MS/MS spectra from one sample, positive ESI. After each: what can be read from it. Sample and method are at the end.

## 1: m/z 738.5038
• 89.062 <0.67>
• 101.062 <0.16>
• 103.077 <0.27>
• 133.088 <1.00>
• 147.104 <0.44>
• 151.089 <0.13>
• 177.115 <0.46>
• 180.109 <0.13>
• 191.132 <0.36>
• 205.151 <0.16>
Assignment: Tentative composition C39H74NNaO8P+. This scan alone may not settle the call. Retention 557 s.

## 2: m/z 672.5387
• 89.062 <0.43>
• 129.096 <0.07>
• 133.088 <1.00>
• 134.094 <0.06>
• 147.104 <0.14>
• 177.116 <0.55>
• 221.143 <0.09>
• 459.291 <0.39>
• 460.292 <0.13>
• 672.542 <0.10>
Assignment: Tentative composition C38H74NO8+. The call may need more than this one scan. Retention 506 s.
Peak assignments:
177.116 C11H15NO+•
672.542 C38H74NO8+ precursor

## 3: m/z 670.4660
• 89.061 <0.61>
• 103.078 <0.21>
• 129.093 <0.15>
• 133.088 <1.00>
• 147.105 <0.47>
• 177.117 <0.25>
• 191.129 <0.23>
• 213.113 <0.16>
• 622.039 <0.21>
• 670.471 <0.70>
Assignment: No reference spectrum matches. No formula scored well. Low-mass fragments fit 129.093 C7H13O2+. Retention 557 s.

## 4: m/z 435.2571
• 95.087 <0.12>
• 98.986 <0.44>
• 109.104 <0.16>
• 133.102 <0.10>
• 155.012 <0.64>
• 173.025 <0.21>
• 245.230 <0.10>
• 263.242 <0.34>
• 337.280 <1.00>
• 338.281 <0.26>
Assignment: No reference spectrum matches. No formula scored well. Low-mass fragments fit 95.087 C7H11+. Retention 428 s.

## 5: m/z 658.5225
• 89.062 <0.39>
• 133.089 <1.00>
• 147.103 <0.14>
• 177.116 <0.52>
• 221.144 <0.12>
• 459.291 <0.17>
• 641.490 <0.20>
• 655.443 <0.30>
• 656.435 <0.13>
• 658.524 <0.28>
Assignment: Tentative composition C37H72NO8+. The call may need more than this one scan. Retention 471 s.
Peak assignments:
147.103 C7H15O3+
177.116 C11H15NO+•
658.524 C37H72NO8+ precursor

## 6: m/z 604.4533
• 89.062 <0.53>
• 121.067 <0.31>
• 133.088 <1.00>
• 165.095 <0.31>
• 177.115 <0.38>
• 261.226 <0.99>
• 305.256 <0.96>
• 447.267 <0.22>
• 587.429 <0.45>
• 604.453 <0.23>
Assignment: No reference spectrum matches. No formula scored well. Losses from the precursor: NH3 to 587.429. Retention 471 s.

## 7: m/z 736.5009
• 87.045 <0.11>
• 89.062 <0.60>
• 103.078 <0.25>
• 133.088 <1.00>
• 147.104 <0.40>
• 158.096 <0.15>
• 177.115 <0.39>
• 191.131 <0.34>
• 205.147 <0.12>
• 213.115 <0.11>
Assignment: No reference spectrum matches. No formula scored well. Low-mass fragments fit 87.045 C4H7O2+. Retention 589 s.

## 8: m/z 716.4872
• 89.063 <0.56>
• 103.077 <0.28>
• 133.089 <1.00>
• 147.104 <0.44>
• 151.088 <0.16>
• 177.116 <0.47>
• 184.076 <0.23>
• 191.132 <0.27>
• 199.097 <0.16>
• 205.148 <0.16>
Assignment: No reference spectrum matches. No formula scored well. Retention 558 s.

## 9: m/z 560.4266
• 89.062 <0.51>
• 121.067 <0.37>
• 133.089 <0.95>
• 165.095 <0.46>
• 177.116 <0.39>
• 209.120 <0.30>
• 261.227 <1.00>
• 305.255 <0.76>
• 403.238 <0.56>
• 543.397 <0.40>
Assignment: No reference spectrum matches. No formula scored well. Retention 472 s.

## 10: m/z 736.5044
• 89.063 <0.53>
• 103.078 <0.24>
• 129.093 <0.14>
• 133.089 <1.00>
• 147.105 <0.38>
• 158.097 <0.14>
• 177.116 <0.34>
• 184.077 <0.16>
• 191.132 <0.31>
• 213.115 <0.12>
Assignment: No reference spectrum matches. No formula scored well. Low-mass fragments fit 158.097 C11H12N+. Retention 551 s.

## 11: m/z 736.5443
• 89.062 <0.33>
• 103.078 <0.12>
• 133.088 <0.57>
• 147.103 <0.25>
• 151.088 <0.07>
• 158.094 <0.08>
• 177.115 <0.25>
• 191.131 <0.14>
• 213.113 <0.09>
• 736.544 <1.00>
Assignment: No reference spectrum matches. No formula scored well. Retention 600 s.

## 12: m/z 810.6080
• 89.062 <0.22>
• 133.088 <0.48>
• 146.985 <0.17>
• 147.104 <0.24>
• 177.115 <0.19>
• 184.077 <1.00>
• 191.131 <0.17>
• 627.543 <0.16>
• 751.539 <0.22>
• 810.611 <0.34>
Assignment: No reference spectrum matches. No formula scored well. Losses from the precursor: C3H9N to 751.539. Retention 586 s.

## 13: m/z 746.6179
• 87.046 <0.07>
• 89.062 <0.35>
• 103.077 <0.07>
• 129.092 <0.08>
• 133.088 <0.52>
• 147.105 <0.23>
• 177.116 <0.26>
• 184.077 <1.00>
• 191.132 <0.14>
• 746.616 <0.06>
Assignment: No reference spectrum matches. No formula scored well. Low-mass fragments fit 129.092 C7H13O2+, 103.077 C5H11O2+. Retention 577 s.

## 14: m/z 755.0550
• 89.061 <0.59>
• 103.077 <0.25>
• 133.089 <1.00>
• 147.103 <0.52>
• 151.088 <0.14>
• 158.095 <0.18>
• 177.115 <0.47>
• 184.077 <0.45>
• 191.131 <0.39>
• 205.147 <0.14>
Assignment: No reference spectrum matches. No formula scored well. Low-mass fragments fit 151.088 C8H11N2O+. Retention 592 s.

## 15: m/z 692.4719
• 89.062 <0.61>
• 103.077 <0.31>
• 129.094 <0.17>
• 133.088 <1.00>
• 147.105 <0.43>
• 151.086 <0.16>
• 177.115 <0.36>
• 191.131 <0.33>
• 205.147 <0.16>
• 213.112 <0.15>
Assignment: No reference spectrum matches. No formula scored well. Low-mass fragments fit 103.077 C5H11O2+. Retention 556 s.

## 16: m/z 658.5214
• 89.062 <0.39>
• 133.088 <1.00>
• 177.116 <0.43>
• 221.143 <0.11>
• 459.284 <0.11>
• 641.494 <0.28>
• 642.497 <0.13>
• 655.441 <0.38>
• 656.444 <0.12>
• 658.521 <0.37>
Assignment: Tentative composition C37H72NO8+. The call may need more than this one scan. Retention 469 s.
Peak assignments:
177.116 C11H15NO+•
221.143 C13H19NO2+•
658.521 C37H72NO8+ precursor

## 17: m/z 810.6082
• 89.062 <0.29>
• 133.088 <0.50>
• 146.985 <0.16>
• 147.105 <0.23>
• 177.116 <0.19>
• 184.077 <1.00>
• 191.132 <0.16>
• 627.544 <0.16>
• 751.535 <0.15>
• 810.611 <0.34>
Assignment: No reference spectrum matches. No formula scored well. Losses from the precursor: C3H9N to 751.535. Retention 580 s.

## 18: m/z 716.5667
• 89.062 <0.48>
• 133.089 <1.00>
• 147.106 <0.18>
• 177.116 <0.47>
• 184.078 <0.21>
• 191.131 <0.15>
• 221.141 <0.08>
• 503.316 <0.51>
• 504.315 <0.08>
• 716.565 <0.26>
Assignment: Tentatively the lipid HexCer 34:1;O3 (C40H77NO9, [M+H]+). The call may need more than this one scan. Retention 503 s.
Peak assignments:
177.116 C11H15NO+•
191.131 C12H17NO+•
716.565 C40H78NO9+ precursor

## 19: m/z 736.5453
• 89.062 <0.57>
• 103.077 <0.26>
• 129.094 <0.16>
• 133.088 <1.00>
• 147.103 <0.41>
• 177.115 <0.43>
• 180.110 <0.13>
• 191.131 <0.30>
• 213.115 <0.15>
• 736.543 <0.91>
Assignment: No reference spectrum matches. No formula scored well. Low-mass fragments fit 147.103 C7H15O3+. Retention 597 s.

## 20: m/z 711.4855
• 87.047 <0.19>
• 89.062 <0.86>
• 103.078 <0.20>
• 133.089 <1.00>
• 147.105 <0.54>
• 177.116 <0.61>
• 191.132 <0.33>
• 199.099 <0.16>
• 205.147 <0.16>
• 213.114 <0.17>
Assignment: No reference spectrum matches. No formula scored well. Retention 551 s.

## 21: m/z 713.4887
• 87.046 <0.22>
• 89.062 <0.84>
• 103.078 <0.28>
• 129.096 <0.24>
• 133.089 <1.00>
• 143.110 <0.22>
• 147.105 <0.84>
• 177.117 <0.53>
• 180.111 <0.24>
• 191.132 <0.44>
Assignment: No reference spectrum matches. No formula scored well. Retention 546 s.

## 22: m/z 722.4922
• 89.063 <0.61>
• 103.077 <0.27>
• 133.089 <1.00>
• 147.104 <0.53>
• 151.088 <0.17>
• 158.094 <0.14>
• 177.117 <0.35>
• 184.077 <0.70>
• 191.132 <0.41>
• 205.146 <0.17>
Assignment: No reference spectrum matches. No formula scored well. Retention 562 s.

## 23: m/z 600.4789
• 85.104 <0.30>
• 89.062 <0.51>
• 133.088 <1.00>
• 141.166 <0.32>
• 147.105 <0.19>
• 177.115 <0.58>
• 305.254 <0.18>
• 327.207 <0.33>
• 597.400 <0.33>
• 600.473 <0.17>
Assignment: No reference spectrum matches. No formula scored well. Retention 467 s.

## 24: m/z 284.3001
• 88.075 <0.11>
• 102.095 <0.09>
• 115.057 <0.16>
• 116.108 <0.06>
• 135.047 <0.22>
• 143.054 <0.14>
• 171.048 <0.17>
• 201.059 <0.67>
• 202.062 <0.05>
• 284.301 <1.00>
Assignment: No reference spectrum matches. No formula scored well. Retention 543 s.

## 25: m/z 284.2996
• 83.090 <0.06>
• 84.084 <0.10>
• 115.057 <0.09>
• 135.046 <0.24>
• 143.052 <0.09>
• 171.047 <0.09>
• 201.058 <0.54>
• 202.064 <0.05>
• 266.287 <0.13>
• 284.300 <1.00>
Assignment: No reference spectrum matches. No formula scored well. Retention 586 s.

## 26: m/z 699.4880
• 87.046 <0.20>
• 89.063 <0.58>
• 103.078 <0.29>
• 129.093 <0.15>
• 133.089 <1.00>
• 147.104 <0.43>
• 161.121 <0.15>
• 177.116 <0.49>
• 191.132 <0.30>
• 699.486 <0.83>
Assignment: Tentative composition C39H70O8P+. The selected precursor is its M+2 isotope peak. Retention 570 s.

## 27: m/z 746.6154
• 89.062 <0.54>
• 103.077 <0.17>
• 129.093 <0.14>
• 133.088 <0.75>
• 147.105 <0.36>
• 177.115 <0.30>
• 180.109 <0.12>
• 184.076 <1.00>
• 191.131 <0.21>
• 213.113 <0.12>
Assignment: Tentative composition C41H85N3O6P+. This ion alone may not settle the call. Retention 588 s.
Peak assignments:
129.093 C7H13O2+
184.076 C12H10NO+

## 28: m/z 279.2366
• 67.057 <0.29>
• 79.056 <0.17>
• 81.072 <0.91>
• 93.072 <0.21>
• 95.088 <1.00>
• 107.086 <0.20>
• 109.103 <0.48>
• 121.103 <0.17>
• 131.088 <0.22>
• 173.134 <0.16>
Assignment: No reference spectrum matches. No formula scored well. Retention 423 s.

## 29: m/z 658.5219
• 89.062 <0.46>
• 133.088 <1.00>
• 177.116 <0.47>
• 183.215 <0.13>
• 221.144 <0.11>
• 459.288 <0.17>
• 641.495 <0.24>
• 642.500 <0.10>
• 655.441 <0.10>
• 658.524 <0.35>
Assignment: Tentative composition C37H72NO8+. The call may need more than this one scan. Retention 475 s.
Peak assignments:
177.116 C11H15NO+•
658.524 C37H72NO8+ precursor

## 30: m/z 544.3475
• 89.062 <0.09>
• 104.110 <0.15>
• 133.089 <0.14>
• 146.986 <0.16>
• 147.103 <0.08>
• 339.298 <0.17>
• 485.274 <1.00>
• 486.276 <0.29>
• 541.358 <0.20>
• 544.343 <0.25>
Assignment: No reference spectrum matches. No formula scored well. Losses from the precursor: C3H9N to 485.274. Low-mass fragments fit 147.103 C7H15O3+. Retention 434 s.

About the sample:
Source given for the study: food metagenome
Mass spectrometer: maXis
Study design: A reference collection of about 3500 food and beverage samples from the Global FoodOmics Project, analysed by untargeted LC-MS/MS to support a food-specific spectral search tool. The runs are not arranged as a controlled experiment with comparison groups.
Extract: ethanol
Material: food and beverage
Method: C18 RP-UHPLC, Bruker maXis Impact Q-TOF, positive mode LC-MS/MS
Data set: Global Foodomics dataset 3500
